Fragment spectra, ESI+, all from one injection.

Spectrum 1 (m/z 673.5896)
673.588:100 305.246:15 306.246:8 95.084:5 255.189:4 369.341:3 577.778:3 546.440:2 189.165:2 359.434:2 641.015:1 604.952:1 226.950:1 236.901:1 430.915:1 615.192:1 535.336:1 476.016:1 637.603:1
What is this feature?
Tentatively the lipid CE 18:1 (C45H78O2, [M+Na]+).

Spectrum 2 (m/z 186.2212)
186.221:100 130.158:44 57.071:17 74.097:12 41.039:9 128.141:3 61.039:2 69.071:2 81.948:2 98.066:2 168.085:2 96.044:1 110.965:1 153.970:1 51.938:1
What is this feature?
Tentative composition C12H28N+. The call may need more than this one scan.
Peaks:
- 41.039 C3H5+
- 57.071 C4H9+
- 74.097 C4H12N+
- 130.158 C8H20N+ (loss of C4H8)
- 186.221 C12H28N+ precursor

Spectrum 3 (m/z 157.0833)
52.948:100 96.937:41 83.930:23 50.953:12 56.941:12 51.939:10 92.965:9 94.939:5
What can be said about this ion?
Likely inorganic or metal-containing ion.

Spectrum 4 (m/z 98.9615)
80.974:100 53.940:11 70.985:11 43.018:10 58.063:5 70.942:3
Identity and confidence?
Likely inorganic or metal-containing ion.

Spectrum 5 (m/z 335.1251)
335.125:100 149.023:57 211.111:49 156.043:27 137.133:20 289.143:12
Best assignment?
Tentative composition C19H20NaO4+.
Peaks:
- 149.023 C8H5O3+
- 211.111 C15H15O+
- 335.125 C19H20NaO4+ precursor

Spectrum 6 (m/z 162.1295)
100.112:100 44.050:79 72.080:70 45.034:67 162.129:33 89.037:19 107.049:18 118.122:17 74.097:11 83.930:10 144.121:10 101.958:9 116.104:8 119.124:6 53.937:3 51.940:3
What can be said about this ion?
By mass alone: 100.112 C6H14N+, 72.080 C4H10N+, 44.050 C2H6N+.

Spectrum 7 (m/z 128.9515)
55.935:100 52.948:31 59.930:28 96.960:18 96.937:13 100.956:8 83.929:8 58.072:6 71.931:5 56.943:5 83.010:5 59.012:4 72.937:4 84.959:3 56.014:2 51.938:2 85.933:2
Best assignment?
Likely inorganic or metal-containing ion.

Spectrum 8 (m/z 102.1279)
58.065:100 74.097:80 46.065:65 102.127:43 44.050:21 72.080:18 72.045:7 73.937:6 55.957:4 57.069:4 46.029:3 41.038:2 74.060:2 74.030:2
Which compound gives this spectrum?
[M+H]+ of C6H15N, probably Triethylamine, CCN(CC)CC. Likely class: Organonitrogen compounds.
Chance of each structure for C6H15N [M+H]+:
- Triethylamine, CCN(CC)CC 80%
- something else 20%
Peaks:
- 44.050 C2H6N+ (loss of C4H10)
- 46.065 C2H8N+ (loss of C4H8)
- 58.065 C3H8N+ (loss of C3H8)
- 72.080 C4H10N+ (loss of C2H6)
- 74.097 C4H12N+ (loss of C2H4)
- 102.127 C6H16N+ precursor

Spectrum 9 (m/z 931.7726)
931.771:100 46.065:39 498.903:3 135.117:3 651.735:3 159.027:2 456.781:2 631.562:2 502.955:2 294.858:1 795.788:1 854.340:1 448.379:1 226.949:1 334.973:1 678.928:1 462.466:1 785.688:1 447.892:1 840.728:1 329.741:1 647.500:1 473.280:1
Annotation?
By mass alone: 135.117 C10H15+, 46.065 C2H8N+.

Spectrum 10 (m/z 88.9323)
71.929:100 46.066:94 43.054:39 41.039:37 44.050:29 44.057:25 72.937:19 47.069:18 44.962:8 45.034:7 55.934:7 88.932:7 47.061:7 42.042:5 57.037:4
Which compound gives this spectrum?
Reads as iron adduct ion (FeHO2+).

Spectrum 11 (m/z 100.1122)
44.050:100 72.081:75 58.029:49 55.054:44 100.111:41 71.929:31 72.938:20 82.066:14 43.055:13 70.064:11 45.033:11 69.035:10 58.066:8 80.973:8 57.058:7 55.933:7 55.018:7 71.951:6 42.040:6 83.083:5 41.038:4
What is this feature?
Tentative composition C6H14N+. The call may need more than this one scan.
Chance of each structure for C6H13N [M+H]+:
- CC1CCCCN1 9%
- Cyclohexylamine, NC1CCCCC1 5%
- something else 86%
Peaks:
- 43.055 C3H7+ (loss of C3H7N)
- 44.050 C2H6N+ (loss of C4H8)
- 55.054 C4H7+ (loss of C2H7N)
- 58.066 C3H8N+ (loss of C3H6)
- 70.064 C4H8N+ (loss of C2H6)
- 72.081 C4H10N+ (loss of C2H4)
- 100.111 C6H14N+ precursor

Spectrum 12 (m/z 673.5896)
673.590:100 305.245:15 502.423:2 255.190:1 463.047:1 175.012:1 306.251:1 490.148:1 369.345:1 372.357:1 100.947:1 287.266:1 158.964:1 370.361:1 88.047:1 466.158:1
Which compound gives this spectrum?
Tentatively the lipid CE 18:1 (C45H78O2, [M+Na]+).
Peaks:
- 305.245 C18H34NaO2+
- 673.590 C45H78NaO2+ precursor

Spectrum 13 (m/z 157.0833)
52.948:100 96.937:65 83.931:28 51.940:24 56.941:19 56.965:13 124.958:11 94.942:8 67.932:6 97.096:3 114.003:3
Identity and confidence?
Likely inorganic or metal-containing ion.

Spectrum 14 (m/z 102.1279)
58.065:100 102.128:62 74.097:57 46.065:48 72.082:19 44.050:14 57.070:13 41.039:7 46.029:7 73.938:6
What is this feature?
[M+H]+ of C6H15N, probably Triethylamine, CCN(CC)CC. Likely class: Organonitrogen compounds.
Chance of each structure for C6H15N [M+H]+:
- Triethylamine, CCN(CC)CC 80%
- something else 20%
Peaks:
- 41.039 C3H5+ (loss of C3H11N)
- 44.050 C2H6N+ (loss of C4H10)
- 46.065 C2H8N+ (loss of C4H8)
- 57.070 C4H9+ (loss of C2H7N)
- 58.065 C3H8N+ (loss of C3H8)
- 74.097 C4H12N+ (loss of C2H4)
- 102.128 C6H16N+ precursor

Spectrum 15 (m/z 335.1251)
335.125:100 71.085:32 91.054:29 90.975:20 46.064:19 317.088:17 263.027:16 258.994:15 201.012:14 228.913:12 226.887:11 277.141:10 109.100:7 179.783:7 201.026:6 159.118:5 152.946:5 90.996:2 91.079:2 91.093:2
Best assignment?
By mass alone: 91.054 C7H7+, 71.085 C5H11+.

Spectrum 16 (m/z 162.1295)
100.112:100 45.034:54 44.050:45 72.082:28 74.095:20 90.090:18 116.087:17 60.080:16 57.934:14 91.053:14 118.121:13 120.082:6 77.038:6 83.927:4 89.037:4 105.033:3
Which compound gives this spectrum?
Losses from the precursor: C2H6O to 116.087. By mass alone: 100.112 C6H14N+, 77.038 C6H5+, 44.050 C2H6N+.

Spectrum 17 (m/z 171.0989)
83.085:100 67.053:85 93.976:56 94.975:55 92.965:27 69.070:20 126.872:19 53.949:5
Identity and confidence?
By mass alone: 83.085 C6H11+.

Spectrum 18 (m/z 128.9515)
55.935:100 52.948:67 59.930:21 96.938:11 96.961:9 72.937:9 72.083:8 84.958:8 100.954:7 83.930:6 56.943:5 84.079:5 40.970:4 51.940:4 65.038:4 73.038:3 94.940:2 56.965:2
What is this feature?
Likely inorganic or metal-containing ion.

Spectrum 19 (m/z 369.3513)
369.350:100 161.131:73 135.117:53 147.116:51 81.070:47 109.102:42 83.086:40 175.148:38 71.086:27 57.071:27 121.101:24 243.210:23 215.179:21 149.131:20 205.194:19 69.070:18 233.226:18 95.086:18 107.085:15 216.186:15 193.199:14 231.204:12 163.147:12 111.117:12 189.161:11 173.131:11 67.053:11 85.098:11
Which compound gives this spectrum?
Ion formula C27H45+; adduct and structure open. Likely class: Steroids and steroid derivatives.
Peaks:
- 57.071 C4H9+
- 67.053 C5H7+
- 69.070 C5H9+
- 81.070 C6H9+
- 83.086 C6H11+
- 95.086 C7H11+
- 107.085 C8H11+
- 109.102 C8H13+
- 111.117 C8H15+
- 121.101 C9H13+
- 135.117 C10H15+
- 147.116 C11H15+
- 149.131 C11H17+
- 173.131 C13H17+
- 175.148 C13H19+
- 205.194 C15H25+
- 215.179 C16H23+
- 216.186 C16H24+•
- 233.226 C17H29+
- 243.210 C18H27+
- 369.350 C27H45+ precursor

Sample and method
Organism: Homo sapiens
Mass spectrometer: 6545 Q-TOF LC/MS
Title: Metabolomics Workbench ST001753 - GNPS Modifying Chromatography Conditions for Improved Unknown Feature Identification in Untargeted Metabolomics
